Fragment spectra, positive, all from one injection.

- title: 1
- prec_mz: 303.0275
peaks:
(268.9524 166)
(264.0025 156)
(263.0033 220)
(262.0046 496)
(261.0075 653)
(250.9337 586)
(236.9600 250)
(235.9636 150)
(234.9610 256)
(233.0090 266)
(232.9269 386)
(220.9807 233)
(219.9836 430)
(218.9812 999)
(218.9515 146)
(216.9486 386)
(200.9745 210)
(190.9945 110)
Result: Likely inorganic or metal-containing ion. Confidence 0.65. Observed at 12 s.

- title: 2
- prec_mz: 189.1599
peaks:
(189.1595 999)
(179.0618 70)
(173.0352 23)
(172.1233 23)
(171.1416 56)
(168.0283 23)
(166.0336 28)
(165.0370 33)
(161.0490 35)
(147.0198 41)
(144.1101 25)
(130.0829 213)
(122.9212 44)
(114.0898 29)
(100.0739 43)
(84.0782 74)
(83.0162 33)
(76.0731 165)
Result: Ion formula probably C9H21N2O2+. Observed at 13 s.

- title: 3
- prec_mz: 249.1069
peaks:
(207.0564 174)
(190.0521 57)
(189.0470 167)
(179.0589 47)
(147.0207 50)
(138.0487 55)
(137.0718 35)
(137.0534 55)
(136.0464 999) <C4H7N3NaO+>
(129.0119 37)
Result: Ion formula probably C8H14N6NaO2+. Confidence 0.71. Observed at 15 s.

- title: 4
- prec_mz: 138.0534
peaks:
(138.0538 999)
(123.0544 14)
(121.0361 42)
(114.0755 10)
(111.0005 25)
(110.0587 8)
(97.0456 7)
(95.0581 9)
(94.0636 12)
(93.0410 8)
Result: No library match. No formula scored well. Mass differences fit CO to 110.0587, CO2 to 94.0636. Fragments with one fitting formula: 94.0636 C6H8N+. Observed at 16 s.

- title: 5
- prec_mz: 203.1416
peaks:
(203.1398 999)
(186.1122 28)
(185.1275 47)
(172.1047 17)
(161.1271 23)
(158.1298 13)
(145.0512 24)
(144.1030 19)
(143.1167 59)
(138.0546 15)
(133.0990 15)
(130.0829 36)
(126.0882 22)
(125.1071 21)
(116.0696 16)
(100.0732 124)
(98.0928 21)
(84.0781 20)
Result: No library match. No formula scored well. Mass differences fit NH3 to 186.1122. Observed at 17 s.

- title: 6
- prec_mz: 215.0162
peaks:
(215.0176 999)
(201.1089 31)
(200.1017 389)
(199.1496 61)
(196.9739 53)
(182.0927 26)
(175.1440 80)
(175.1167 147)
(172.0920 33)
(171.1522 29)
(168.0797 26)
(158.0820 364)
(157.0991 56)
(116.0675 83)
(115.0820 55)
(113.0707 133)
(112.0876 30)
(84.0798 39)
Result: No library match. No formula scored well. Observed at 18 s.

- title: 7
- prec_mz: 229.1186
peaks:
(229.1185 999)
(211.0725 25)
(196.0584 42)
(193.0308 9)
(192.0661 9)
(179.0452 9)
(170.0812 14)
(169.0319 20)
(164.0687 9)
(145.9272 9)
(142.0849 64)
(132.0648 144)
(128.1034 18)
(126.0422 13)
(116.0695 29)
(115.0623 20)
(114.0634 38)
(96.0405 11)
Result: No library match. Tentative formulas, best first: C10H17N2O4+, score 0.17. Fragments with one fitting formula: 132.0648 C5H10NO3+, 116.0695 C5H10NO2+. Observed at 18 s.

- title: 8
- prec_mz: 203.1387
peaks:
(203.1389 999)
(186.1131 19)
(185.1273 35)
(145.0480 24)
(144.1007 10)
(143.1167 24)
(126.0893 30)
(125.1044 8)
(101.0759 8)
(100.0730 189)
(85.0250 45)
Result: Ion formula probably C9H19N2O3+. A better scan would help confirm this. Observed at 18 s.

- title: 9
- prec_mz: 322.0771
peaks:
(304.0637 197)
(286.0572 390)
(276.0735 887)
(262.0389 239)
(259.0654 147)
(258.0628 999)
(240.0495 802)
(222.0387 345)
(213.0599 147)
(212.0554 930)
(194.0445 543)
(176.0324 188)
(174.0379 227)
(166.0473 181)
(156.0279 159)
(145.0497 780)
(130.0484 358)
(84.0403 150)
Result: Ion formula probably C11H16NO10+. A better scan would help confirm this. Observed at 22 s.

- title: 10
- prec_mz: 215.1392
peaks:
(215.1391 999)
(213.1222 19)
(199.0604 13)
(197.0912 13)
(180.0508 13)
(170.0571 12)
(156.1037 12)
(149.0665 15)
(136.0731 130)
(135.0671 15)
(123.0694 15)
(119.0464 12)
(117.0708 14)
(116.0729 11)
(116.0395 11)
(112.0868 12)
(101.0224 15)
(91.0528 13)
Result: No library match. No formula scored well. Fragments with one fitting formula: 101.0224 C4H5O3+, 91.0528 C7H7+. Observed at 22 s.

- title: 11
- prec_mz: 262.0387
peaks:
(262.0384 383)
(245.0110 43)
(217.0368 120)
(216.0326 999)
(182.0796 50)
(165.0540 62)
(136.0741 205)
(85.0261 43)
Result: Ion formula probably C9H12NO6S+. A better scan would help confirm this. Observed at 23 s.

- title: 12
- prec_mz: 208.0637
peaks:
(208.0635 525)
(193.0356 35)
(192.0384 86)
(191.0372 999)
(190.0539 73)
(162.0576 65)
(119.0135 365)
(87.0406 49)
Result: Ion formula probably C7H14NO4S+. This spectrum alone may not be enough to confirm it. Observed at 24 s.

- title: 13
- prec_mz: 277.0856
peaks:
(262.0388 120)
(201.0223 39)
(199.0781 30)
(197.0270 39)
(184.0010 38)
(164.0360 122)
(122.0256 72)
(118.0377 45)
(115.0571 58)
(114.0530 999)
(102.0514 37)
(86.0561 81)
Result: Ion formula probably C10H17N2O5S+. This ion alone may not settle the call. Observed at 24 s.

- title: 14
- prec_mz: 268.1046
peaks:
(268.1029 571) <C10H14N5O4+ precursor>
(252.1480 32)
(152.0533 41)
(139.0481 77)
(137.0456 368) <C5H5N4O+>
(136.0603 999) <C5H6N5+ protonated adenine>
(105.0552 31)
Result: [M+H]+ of C10H13N5O4, probably Adenosine, Nc1ncnc2c1ncn2C1OC(CO)C(O)C1O. Confidence 0.82. Observed at 26 s.
Possible structures for C10H13N5O4 [M+H]+ (probability): Adenosine, Nc1ncnc2c1ncn2C1OC(CO)C(O)C1O 82%; something else 18%

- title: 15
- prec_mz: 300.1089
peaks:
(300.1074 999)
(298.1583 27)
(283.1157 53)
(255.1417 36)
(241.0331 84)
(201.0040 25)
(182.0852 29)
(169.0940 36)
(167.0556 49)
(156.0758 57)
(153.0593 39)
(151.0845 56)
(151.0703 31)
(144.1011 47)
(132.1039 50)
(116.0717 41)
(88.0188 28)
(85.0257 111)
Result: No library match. No formula scored well. Mass differences fit C3H9N to 241.0331. Fragments with one fitting formula: 144.1011 C7H14NO2+. Observed at 26 s.

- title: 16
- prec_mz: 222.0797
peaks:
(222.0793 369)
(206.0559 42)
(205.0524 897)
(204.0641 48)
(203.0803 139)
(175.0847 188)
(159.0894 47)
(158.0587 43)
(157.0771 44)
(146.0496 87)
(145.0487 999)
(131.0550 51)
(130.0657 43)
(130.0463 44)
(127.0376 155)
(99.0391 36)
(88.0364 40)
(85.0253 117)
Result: Ion formula probably C8H16NO4S+. This spectrum alone may not be enough to confirm it. Observed at 30 s.

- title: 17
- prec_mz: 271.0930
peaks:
(271.0935 206) <C11H15N2O6+ precursor>
(140.0493 53)
(140.0322 107) <C6H6NO3+>
(139.0488 999) <C6H7N2O2+>
(133.0475 96)
(122.0214 82)
Result: [M+H]+ of C11H14N2O6; a weak lead is 1 Beta-ribofuranosylpyridin-4-one 3-carboxamide, NC(=O)c1cn(C2OC(CO)C(O)C2O)ccc1=O or something close to it. A better scan would help confirm this. Confidence 0.51. Observed at 31 s.
Possible structures for C11H14N2O6 [M+H]+ (probability): 1 Beta-ribofuranosylpyridin-4-one 3-carboxamide, NC(=O)c1cn(C2OC(CO)C(O)C2O)ccc1=O 38%; NC(=O)c1cccn(C2OC(CO)C(O)C2O)c1=O 3%; something else 59%

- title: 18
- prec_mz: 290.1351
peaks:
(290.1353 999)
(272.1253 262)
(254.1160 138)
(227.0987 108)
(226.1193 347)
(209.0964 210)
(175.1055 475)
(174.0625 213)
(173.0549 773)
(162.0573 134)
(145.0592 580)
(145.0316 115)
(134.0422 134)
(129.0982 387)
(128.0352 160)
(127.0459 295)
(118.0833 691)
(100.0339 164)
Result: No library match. No formula scored well. Fragments with one fitting formula: 145.0592 C5H9N2O3+. Observed at 31 s.

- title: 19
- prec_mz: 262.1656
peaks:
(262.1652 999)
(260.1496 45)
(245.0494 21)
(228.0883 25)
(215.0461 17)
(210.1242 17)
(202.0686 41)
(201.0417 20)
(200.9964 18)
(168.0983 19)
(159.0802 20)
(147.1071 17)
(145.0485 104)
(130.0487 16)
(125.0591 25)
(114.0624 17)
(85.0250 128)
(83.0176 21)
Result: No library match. No formula scored well. Fragments with one fitting formula: 130.0487 C5H8NO3+. Observed at 31 s.

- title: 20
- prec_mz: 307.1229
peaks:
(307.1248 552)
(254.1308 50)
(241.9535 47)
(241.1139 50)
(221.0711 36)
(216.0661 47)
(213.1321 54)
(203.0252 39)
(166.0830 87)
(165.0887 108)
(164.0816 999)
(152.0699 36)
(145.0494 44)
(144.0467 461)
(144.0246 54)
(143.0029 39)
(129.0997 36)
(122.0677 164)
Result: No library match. Tentative formulas, best first: C14H19N4O2S+, score 0.31. Observed at 36 s.

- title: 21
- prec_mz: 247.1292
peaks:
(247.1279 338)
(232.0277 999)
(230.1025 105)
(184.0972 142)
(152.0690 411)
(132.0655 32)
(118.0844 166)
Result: The ion is C10H19N2O5+. A better scan would help confirm this. Observed at 38 s.

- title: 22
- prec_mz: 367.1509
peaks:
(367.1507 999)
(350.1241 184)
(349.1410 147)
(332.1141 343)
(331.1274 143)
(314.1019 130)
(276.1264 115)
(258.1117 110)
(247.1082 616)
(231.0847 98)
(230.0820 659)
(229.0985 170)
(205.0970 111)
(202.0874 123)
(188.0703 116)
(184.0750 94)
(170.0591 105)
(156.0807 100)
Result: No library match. No formula scored well. Mass differences fit 2 H2O to 331.1274, C6H10O5 to 205.0970. Observed at 39 s.

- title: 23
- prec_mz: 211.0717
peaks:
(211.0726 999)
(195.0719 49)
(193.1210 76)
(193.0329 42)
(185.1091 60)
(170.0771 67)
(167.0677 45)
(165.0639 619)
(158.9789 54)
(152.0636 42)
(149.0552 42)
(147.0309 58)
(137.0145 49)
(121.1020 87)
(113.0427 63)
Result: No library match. Tentative formulas, best first: C9H11N2O4+, score 0.83. Top candidate: [M+H]+ of C9H10N2O4. Mass differences fit CH2O2 to 165.0639. Observed at 41 s.

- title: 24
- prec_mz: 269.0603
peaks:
(269.0576 53) <C11H13N2O4S+ precursor>
(254.0449 43)
(254.0101 74)
(234.0272 48)
(225.0692 99)
(223.0611 31)
(208.0419 322) <C10H10NO2S+>
(182.0270 435)
(181.0106 125)
(180.0105 999) <C8H6NO2S+>
(174.0539 30)
(166.0314 39)
(152.0697 65) <C8H10NO2+>
(152.0139 37)
(140.0149 289) <C6H6NOS+>
Result: Ion formula probably C11H13N2O4S+. A better scan would help confirm this. Confidence 0.85. Observed at 42 s.

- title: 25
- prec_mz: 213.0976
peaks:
(213.0952 233) <C8H13N4O3+ precursor>
(195.1053 39)
(186.1089 78)
(185.1024 999) <C7H13N4O2+>
(170.0788 206) <C6H10N4O2+•>
(168.0240 38)
(138.9992 67)
(137.0226 60)
(127.0512 38)
Result: Ion formula probably C8H13N4O3+. A better scan would help confirm this. Confidence 0.86. Observed at 43 s.

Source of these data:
Organism or sample type: Homo sapiens
MS platform: maXis
Study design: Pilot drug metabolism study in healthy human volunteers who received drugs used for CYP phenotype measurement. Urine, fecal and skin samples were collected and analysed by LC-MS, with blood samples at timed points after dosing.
Material: urine
Clinical group: healthy
Project: DrugMetabolism
